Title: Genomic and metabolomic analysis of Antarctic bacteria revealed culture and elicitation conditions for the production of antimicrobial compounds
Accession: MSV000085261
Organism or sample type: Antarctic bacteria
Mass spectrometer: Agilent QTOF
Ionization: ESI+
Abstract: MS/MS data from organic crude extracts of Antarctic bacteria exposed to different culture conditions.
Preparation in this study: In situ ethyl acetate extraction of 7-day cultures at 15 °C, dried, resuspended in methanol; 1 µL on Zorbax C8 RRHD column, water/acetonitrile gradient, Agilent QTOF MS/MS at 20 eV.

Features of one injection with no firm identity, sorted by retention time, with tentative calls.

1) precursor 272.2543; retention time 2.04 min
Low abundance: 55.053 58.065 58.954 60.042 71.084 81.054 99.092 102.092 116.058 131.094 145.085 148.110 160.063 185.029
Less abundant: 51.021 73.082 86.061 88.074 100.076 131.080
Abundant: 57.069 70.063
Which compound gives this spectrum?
C16H34NO2+; most likely C16H33NO2 as [M+H]+. No structure assigned. This scan alone may not settle the call. (p = 0.87).
Peak assignments: 55.053 = C4H7+ | 57.069 = C4H9+ | 71.084 = C5H11+ | 86.061 = C4H8NO+ loss of C12H26O | 88.074 = C4H10NO+ loss of C12H24O | 100.076 = C5H10NO+ loss of C11H24O
Possible structures for C16H33NO2 [M+H]+ (probability): delmopinol, CCCC(CCC)CCCC1COCCN1CCO 35% | not listed 65%

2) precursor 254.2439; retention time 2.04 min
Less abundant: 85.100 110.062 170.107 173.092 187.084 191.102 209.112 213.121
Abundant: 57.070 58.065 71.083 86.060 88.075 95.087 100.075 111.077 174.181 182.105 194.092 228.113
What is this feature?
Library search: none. No confident formula.

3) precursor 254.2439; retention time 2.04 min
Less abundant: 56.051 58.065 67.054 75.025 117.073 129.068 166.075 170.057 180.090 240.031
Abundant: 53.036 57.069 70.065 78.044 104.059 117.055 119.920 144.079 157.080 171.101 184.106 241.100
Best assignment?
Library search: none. No confident formula.

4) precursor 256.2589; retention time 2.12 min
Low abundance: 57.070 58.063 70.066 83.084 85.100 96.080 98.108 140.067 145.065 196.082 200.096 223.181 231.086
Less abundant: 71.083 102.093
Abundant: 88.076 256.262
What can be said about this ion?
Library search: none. No confident formula.

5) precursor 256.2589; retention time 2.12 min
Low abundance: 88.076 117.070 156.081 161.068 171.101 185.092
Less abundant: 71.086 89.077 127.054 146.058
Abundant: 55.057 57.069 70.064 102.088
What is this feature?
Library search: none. No confident formula.

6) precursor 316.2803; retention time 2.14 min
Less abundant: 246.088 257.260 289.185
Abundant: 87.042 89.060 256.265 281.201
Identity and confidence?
Ion formula C18H38NO3+; adduct and structure open. This scan alone may not settle the call.

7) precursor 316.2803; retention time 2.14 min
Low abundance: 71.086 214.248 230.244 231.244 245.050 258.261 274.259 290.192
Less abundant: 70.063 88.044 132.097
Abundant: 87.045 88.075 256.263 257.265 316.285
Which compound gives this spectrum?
Ion formula C18H38NO3+; adduct and structure open. This scan alone may not settle the call. (p = 0.90).
Peak assignments: 70.063 = C4H8N+ | 71.086 = C5H11+ | 87.045 = C4H7O2+ | 88.075 = C4H10NO+ | 256.263 = C16H34NO+ loss of C2H4O2 | 316.285 = C18H38NO3+ precursor
Possible structures for C18H34O3 [M+NH4]+ (probability): FA 18:1+1O, CCCCCCCCC1OC1CCCCCCCC(=O)O 30% | not listed 70%

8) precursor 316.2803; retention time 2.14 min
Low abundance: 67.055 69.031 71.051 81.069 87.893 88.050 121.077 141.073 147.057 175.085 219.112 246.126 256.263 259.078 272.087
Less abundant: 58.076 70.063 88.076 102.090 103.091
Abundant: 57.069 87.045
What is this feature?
Ion formula C18H38NO3+; adduct and structure open. This scan alone may not settle the call. (p = 0.94).
Peak assignments: 57.069 = C4H9+ | 67.055 = C5H7+ | 70.063 = C4H8N+ | 81.069 = C6H9+ | 88.076 = C4H10NO+ | 102.090 = C5H12NO+ | 256.263 = C16H34NO+ loss of C2H4O2

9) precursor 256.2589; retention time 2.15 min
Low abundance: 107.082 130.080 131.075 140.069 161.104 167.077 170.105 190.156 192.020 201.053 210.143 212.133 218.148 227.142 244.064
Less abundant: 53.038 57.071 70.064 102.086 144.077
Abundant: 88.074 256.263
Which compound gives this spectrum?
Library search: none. No confident formula.

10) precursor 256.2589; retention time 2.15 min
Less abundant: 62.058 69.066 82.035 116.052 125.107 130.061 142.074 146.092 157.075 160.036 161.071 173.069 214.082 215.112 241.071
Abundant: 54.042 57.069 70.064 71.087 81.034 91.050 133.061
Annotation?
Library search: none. No confident formula.

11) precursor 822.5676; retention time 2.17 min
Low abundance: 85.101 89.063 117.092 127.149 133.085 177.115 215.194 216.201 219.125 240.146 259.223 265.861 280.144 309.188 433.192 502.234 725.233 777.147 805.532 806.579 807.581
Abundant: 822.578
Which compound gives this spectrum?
Best ion formula, uncertain: C39H84NO16+. This scan alone may not settle the call.

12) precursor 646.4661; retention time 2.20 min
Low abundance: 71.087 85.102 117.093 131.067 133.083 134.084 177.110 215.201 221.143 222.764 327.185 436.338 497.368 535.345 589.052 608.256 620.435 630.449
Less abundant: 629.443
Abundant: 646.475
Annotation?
C31H68NO12+; most likely C31H64O12 as [M+NH4]+. No structure assigned. Class: Organooxygen compounds. This scan alone may not settle the call. (p = 0.93).
Peak assignments: 71.087 = C5H11+ | 85.102 = C6H13+ | 177.110 = C8H17O4+ | 215.201 = C13H27O2+ | 497.368 = C25H53O9+ loss of C6H15NO3 | 629.443 = C31H65O12+ loss of NH3 | 646.475 = C31H68NO12+ precursor
Possible structures for C31H64O12 [M+NH4]+ (probability): CCCCCCCCCOCCOCCOCCOCCOCCOCCOCCOCCOCCOCCOCCO 40% | not listed 60%

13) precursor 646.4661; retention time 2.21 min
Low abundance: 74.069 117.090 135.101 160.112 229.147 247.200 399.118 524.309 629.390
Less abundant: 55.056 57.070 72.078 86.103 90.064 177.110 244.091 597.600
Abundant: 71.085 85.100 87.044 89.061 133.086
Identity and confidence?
Tentatively CCCCCCCCCOCCOCCOCCOCCOCCOCCOCCOCCOCCOCCOCCO (C31H64O12, [M+NH4]+). (p = 0.50).
Peak assignments: 57.070 = C4H9+ | 71.085 = C5H11+ | 85.100 = C6H13+ | 87.044 = C4H7O2+ | 89.061 = C4H9O2+ | 117.090 = C6H13O2+ | 133.086 = C6H13O3+ | 135.101 = C6H15O3+ | 160.112 = C11H14N+ | 177.110 = C8H17O4+
Possible structures for C31H64O12 [M+NH4]+ (probability): CCCCCCCCCOCCOCCOCCOCCOCCOCCOCCOCCOCCOCCOCCO 50% | not listed 50%

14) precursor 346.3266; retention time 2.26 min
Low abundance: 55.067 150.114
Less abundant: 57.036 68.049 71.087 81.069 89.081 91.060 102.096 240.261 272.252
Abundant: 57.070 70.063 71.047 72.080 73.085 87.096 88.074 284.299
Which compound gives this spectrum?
Best ion formula, uncertain: C20H44NO3+. This scan alone may not settle the call. Some main peaks are unassigned, so the spectrum may be mixed.

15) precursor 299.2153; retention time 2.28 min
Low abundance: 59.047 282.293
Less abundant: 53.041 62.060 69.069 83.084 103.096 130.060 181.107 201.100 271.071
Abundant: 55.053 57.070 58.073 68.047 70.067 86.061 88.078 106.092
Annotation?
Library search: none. No confident formula. Fragments with one fitting formula: 103.096 C3H11N4+, 86.061 C4H8NO+, 83.084 C6H11+, 69.069 C5H9+, 62.060 C2H8NO+, 57.070 C4H9+, 55.053 C4H7+.
